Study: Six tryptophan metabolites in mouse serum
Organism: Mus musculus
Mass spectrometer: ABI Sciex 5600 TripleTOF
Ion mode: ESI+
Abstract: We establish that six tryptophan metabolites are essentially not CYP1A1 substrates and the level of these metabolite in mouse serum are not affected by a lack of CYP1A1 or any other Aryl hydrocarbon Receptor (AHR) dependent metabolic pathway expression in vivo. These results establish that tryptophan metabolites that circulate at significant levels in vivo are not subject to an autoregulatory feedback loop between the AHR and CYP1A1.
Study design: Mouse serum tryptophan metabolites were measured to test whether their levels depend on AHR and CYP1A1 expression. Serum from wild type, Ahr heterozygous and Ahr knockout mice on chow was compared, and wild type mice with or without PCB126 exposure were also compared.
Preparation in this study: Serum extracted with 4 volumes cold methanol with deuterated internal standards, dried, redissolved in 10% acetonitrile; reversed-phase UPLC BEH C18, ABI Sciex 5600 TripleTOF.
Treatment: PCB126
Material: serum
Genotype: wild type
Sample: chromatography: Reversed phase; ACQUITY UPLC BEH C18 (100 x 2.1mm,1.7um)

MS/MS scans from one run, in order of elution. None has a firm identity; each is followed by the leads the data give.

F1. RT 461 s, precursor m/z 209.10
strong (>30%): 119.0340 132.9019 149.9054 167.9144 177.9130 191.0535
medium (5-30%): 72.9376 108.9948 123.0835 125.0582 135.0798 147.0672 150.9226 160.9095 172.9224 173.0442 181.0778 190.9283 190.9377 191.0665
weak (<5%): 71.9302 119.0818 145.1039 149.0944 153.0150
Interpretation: Likely inorganic or metal-containing ion.

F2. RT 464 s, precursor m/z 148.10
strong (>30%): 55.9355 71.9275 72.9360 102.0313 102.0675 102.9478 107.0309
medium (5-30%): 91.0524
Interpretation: Likely inorganic or metal-containing ion. A better scan would help confirm this.

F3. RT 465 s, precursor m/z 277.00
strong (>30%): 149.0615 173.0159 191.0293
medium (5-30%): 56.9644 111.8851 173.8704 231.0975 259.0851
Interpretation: Likely inorganic or metal-containing ion. A better scan would help confirm this.
